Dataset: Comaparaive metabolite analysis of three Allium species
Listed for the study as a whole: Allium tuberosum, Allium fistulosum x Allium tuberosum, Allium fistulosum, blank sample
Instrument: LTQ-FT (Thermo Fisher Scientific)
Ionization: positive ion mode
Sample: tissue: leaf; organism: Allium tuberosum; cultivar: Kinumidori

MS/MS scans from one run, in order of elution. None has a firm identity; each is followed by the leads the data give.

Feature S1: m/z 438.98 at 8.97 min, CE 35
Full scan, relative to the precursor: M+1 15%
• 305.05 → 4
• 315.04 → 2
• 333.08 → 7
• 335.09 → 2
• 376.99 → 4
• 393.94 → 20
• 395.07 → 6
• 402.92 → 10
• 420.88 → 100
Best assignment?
Reads as inorganic or metal-containing ion.

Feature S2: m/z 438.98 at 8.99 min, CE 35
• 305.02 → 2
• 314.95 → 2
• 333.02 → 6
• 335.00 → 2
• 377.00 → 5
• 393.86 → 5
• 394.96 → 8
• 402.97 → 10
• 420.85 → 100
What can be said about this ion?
Reads as inorganic or metal-containing ion. This scan alone may not settle the call.

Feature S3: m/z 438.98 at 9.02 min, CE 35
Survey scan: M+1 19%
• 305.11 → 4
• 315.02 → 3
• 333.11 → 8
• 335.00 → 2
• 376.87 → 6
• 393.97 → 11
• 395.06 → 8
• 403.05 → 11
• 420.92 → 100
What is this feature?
Reads as inorganic or metal-containing ion. This scan alone may not settle the call.
